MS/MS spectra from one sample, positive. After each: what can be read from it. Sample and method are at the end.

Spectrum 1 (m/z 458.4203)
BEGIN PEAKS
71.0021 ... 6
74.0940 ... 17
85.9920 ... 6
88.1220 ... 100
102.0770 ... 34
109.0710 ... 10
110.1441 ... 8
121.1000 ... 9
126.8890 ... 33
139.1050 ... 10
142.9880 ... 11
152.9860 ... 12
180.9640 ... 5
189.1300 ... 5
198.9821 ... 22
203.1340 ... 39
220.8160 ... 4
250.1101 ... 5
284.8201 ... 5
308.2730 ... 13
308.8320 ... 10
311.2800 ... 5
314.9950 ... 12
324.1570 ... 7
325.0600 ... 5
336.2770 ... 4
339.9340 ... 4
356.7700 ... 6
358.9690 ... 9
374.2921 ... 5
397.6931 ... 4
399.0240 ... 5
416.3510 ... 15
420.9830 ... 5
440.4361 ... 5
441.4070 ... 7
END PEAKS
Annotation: Tentative composition C27H56NO4+. This scan alone may not settle the call. Much of the strong signal is not assigned to this ion. RT = 53.9 min

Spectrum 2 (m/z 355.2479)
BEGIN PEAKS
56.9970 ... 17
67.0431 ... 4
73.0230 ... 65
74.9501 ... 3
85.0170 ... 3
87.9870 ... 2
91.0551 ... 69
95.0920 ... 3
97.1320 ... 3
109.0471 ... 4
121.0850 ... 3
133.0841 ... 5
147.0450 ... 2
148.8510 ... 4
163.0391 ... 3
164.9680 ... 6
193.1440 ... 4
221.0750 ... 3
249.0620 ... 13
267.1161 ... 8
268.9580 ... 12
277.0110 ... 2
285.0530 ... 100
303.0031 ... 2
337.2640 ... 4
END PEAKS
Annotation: Tentative composition C20H35O5+. Much of the strong signal is not assigned to this ion. RT = 53.9 min

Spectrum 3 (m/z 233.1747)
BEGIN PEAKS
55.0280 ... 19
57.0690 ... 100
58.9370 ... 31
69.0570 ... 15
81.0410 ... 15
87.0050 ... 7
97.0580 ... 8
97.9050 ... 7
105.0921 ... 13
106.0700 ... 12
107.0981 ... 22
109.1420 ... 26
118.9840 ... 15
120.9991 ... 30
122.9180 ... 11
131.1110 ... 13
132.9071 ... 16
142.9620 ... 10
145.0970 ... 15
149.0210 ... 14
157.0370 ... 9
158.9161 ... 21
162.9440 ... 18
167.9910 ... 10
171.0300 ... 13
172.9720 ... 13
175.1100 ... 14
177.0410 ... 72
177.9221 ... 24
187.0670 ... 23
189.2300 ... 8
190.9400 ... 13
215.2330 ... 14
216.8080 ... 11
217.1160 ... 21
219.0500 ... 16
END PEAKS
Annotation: Tentative composition C12H25O4+. RT = 53.9 min

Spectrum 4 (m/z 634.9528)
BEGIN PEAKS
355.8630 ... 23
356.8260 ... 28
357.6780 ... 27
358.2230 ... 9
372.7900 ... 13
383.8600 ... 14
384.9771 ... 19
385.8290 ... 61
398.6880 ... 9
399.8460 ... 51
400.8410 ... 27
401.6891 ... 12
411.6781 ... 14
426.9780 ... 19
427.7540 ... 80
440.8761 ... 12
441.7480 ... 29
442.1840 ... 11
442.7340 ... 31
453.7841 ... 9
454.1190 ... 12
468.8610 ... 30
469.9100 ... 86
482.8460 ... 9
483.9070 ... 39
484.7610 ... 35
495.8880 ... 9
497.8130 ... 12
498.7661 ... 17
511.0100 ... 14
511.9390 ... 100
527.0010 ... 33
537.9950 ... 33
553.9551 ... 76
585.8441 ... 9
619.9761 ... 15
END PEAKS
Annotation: Likely inorganic or metal-containing ion. RT = 53.9 min

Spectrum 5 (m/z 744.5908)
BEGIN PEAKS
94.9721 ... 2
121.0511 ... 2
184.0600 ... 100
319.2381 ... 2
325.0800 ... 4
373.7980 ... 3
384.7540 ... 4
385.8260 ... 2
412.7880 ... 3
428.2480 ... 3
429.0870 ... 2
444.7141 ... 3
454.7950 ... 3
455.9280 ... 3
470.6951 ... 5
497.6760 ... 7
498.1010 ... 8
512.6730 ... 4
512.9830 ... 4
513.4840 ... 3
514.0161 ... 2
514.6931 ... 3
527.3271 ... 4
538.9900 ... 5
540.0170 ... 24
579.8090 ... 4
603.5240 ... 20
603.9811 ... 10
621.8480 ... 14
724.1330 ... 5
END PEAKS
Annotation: Candidate ion formulas, none certain: C42H83NO7P+ (score 0.20, explains 25%). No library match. RT = 53.9 min

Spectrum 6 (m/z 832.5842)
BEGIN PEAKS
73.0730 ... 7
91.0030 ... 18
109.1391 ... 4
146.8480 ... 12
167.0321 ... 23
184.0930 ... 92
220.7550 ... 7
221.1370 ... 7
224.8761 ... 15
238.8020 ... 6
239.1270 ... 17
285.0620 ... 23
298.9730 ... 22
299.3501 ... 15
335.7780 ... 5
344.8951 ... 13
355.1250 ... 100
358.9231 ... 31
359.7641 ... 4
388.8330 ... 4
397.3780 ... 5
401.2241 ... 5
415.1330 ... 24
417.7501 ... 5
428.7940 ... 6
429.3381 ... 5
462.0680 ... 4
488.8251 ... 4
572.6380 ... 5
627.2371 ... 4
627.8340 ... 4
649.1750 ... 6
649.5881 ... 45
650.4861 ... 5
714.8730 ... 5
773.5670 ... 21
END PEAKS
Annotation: Tentative composition C48H83NO8P+. This scan alone may not settle the call. RT = 53.9 min

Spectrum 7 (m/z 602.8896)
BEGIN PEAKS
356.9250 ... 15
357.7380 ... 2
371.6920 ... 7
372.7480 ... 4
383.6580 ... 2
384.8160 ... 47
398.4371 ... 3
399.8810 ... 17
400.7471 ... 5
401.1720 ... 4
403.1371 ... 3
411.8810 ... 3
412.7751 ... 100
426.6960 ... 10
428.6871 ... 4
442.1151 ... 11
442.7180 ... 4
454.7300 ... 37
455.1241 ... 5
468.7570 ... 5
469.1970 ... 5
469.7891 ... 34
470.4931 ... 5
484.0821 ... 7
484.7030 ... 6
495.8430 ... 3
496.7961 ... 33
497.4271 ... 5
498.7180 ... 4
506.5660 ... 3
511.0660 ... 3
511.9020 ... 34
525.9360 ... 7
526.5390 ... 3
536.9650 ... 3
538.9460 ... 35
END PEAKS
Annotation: Likely inorganic or metal-containing ion. RT = 53.9 min

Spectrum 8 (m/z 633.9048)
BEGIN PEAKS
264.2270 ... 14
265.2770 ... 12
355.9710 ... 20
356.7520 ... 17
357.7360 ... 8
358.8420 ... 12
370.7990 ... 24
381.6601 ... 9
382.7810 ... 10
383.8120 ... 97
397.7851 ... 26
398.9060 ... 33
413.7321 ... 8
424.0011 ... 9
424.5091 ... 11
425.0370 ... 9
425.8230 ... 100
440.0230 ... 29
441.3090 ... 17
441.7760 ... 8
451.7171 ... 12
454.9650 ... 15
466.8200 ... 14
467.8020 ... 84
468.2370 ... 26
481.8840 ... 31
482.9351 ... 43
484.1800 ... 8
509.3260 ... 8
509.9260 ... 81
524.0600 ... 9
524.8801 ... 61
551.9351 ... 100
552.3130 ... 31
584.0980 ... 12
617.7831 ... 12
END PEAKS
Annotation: Likely inorganic or metal-containing ion. RT = 53.9 min

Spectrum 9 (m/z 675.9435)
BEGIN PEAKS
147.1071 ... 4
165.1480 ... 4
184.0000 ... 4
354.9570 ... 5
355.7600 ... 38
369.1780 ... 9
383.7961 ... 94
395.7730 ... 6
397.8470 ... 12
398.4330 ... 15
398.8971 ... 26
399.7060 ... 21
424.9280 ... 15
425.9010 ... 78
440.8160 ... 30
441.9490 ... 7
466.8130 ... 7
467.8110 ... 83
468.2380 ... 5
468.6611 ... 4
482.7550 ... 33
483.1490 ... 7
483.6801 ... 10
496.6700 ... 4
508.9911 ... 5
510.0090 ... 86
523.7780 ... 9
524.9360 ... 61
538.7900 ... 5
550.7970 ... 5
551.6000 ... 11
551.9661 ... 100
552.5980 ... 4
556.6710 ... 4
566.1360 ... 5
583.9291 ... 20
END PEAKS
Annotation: Likely inorganic or metal-containing ion. RT = 53.9 min

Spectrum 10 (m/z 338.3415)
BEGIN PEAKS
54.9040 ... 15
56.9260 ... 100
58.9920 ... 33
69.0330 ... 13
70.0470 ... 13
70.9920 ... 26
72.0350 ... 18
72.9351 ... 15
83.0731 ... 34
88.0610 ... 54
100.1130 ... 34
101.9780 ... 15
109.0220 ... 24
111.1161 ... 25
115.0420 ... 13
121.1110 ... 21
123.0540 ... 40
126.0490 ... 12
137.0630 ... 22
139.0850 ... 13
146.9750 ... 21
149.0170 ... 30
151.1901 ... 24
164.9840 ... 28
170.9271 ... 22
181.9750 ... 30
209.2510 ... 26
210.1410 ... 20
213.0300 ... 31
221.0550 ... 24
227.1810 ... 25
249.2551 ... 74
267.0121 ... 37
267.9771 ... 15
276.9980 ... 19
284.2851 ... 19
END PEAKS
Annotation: Formula: undetermined. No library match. RT = 53.9 min

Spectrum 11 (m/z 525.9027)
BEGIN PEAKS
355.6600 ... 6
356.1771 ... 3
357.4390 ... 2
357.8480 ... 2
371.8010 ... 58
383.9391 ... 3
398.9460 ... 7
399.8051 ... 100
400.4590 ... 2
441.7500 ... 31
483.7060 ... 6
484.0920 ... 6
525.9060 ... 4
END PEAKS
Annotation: Likely inorganic or metal-containing ion. RT = 53.9 min

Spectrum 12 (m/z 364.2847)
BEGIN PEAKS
56.9970 ... 14 (C2HO2+)
83.1140 ... 3
88.0180 ... 100
95.0791 ... 8
99.0850 ... 4
103.1111 ... 11 (C6H15O+)
112.1470 ... 2
114.0331 ... 3
120.0871 ... 3
135.1590 ... 3
148.9050 ... 30
150.0110 ... 21
151.1170 ... 2
195.0600 ... 2
201.9141 ... 3
222.9390 ... 2
251.9681 ... 8
278.1440 ... 2
304.0580 ... 3
305.0940 ... 3
318.0201 ... 4
END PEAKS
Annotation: Tentative composition C22H38NO3+. RT = 53.9 min

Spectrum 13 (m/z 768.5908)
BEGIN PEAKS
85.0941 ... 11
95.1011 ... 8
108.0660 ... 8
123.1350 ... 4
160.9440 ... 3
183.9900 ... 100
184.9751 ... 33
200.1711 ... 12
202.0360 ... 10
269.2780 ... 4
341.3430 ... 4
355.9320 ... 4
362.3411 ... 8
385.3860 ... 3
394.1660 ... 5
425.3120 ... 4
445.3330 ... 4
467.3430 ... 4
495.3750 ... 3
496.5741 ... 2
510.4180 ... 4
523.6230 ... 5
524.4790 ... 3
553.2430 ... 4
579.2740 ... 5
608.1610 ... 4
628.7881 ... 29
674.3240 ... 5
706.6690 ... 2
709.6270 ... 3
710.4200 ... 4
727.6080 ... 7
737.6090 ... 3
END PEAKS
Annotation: Tentative composition C44H83NO7P+. Much of the strong signal is not assigned to this ion. RT = 53.9 min

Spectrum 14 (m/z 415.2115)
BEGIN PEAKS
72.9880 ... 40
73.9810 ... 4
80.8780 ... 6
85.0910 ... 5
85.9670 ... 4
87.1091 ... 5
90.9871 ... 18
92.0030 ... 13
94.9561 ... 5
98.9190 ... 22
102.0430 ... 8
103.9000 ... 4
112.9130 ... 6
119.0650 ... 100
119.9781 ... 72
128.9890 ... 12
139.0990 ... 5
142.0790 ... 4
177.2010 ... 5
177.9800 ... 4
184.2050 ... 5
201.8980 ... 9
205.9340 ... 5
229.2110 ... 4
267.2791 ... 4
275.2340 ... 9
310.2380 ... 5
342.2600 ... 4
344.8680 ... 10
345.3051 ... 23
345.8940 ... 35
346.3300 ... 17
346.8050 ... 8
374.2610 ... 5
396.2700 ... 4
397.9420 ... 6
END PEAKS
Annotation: Tentative composition C24H31O6+. This scan alone may not settle the call. Much of the strong signal is not assigned to this ion. RT = 53.9 min

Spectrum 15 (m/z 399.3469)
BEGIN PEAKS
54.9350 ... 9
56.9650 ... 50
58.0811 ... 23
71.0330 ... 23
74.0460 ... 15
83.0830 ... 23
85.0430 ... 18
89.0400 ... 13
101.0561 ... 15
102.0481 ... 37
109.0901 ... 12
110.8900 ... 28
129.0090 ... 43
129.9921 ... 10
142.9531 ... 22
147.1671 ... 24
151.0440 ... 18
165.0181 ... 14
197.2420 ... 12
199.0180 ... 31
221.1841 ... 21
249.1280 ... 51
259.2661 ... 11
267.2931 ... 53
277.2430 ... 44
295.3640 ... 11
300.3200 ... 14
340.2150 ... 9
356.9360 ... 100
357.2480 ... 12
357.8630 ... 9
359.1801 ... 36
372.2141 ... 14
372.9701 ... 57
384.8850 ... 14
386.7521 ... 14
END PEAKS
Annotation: Tentative composition C24H47O4+. Much of the strong signal is not assigned to this ion. RT = 53.9 min

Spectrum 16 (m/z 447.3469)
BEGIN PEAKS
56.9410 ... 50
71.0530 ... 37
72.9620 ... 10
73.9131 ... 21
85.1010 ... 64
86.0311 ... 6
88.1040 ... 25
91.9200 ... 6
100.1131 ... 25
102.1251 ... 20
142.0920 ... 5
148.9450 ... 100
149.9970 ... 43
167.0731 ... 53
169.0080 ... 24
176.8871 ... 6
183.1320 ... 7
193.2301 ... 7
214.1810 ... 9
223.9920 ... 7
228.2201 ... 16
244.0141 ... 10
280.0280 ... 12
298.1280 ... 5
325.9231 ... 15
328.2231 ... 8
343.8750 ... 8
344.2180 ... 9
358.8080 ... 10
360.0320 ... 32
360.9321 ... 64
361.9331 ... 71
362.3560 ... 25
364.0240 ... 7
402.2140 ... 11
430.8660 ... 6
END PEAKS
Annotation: Tentative composition C28H47O4+. Much of the strong signal is not assigned to this ion. RT = 53.9 min

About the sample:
Sample origin: Homo sapiens
Acquired on: Orbitrap Eclipse
Material: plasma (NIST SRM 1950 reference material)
Method: MS/MS in quadrupole linear ion trap
Study: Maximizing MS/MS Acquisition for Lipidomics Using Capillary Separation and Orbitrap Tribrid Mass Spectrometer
